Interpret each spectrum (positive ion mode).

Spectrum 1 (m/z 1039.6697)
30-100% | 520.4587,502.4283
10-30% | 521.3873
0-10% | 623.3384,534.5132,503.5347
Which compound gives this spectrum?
Tentative composition C52H101N2O14P2+. Another ion of the same compound would help confirm this. Much of the strong signal is not assigned to this ion. Eluted at 83.2 min. Energy setting: 35.

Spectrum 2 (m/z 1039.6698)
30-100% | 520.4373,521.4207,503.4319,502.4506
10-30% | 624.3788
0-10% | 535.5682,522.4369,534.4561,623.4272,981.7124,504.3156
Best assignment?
Tentative composition C52H101N2O14P2+. Another ion of the same compound would help confirm this. Much of the strong signal is not assigned to this ion. Eluted at 83.3 min. Energy setting: 35.

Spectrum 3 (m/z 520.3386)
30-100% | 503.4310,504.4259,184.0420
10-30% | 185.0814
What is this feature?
Tentative composition C26H51NO7P+. A better scan would help confirm this. Much of the strong signal is not assigned to this ion. Eluted at 83.0 min. Energy setting: 35.

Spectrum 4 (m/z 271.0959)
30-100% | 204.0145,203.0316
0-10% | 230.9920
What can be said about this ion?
Tentative composition C16H15O4+. A better scan would help confirm this. Much of the strong signal is not assigned to this ion. Eluted at 82.5 min. Energy setting: 35.

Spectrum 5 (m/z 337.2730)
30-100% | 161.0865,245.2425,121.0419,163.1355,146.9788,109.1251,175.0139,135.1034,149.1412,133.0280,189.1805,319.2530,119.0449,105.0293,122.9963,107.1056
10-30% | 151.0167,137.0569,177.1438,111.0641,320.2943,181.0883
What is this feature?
Unassigned. Eluted at 83.2 min. Energy setting: 35.

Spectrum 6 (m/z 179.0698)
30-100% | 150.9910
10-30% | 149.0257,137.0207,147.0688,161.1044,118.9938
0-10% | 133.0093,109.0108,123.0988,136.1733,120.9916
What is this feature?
Tentative composition C10H11O3+. A better scan would help confirm this. Much of the strong signal is not assigned to this ion. Eluted at 82.9 min. Energy setting: 35.

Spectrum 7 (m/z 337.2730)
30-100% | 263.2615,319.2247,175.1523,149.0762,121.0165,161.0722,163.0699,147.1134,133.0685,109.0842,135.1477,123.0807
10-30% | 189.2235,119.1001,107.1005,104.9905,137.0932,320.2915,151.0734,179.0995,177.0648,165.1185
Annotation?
Fragments with one fitting formula: 123.0807 C8H11O+. Eluted at 82.6 min. Energy setting: 35.

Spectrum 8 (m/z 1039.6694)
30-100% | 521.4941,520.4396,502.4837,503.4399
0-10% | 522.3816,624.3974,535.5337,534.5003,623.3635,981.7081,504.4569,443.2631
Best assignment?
Tentative composition C52H101N2O14P2+. Another ion of the same compound would help confirm this. Much of the strong signal is not assigned to this ion. Eluted at 83.3 min. Energy setting: 35.

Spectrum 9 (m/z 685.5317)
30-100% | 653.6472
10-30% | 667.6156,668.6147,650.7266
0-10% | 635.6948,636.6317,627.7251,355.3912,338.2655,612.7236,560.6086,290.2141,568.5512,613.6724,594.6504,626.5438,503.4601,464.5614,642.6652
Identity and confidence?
Likely inorganic or metal-containing ion. Estimated probability 0.65. Eluted at 82.8 min. Energy setting: 35.

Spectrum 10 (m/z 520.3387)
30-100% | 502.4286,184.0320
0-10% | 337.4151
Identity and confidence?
Tentative composition C26H51NO7P+. A better scan would help confirm this. Much of the strong signal is not assigned to this ion. Eluted at 82.9 min. Energy setting: 35.

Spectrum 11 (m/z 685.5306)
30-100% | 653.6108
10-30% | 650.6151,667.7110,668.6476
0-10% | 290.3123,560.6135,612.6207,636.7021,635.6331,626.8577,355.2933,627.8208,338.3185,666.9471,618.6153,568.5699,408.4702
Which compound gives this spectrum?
Likely inorganic or metal-containing ion. Estimated probability 0.65. Eluted at 82.8 min. Energy setting: 35.

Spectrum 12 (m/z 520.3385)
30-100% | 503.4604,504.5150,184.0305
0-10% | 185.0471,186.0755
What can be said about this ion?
Tentative composition C26H51NO7P+. A better scan would help confirm this. Much of the strong signal is not assigned to this ion. Eluted at 83.1 min. Energy setting: 35.

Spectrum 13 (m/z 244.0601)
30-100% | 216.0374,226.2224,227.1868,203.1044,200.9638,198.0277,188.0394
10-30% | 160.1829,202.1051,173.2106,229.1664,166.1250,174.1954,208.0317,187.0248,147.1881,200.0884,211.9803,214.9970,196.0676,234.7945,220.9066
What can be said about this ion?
Tentative composition C13H10NO4+. Another ion of the same compound would help confirm this. Much of the strong signal is not assigned to this ion. Eluted at 82.5 min. Energy setting: 35.

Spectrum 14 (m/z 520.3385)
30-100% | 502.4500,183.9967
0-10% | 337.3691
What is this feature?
Tentative composition C26H51NO7P+. A better scan would help confirm this. Much of the strong signal is not assigned to this ion. Eluted at 82.9 min. Energy setting: 35.

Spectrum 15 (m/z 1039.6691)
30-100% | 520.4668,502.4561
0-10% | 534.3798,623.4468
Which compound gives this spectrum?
Tentative composition C52H101N2O14P2+. Another ion of the same compound would help confirm this. Much of the strong signal is not assigned to this ion. Eluted at 83.1 min. Energy setting: 35.

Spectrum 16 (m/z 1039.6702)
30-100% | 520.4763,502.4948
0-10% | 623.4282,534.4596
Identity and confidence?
Tentative composition C52H101N2O14P2+. Another ion of the same compound would help confirm this. Much of the strong signal is not assigned to this ion. Eluted at 83.1 min. Energy setting: 35.

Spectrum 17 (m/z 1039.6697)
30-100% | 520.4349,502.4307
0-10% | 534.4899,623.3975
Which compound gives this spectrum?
Tentative composition C52H101N2O14P2+. Another ion of the same compound would help confirm this. Much of the strong signal is not assigned to this ion. Eluted at 83.2 min. Energy setting: 35.

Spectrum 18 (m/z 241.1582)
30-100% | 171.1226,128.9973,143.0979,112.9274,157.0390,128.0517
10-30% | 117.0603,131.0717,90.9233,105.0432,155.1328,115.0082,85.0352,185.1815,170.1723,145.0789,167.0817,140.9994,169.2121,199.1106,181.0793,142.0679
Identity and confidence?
Mass differences fit C3H6 to 199.1106. Eluted at 83.2 min. Energy setting: 35.

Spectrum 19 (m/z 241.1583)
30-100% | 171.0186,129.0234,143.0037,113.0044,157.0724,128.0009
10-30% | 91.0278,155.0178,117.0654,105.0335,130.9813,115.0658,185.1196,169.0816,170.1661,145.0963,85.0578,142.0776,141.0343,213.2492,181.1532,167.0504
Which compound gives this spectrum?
Not annotated. Eluted at 83.2 min. Energy setting: 35.

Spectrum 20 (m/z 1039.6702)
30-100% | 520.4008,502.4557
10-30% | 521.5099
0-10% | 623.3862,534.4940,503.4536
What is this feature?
Tentative composition C52H101N2O14P2+. Another ion of the same compound would help confirm this. Much of the strong signal is not assigned to this ion. Eluted at 83.2 min. Energy setting: 35.

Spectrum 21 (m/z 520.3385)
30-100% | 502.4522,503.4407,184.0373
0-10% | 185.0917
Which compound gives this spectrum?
Tentative composition C26H51NO7P+. A better scan would help confirm this. Much of the strong signal is not assigned to this ion. Eluted at 82.9 min. Energy setting: 35.

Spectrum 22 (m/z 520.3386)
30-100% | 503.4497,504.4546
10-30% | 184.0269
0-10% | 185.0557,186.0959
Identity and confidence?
Tentative composition C26H51NO7P+. A better scan would help confirm this. Much of the strong signal is not assigned to this ion. Eluted at 83.0 min. Energy setting: 35.

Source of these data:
Listed for the study as a whole: Petroselinum crispum, blank sample
MS platform: LTQ-FT (Thermo Fisher Scientific)
Sample: cultivar: Paramount; organism: Petroselinum crispum; tissue: root; treatment: cultivation shelf grown
Data set: LC-MS analysis of parsley
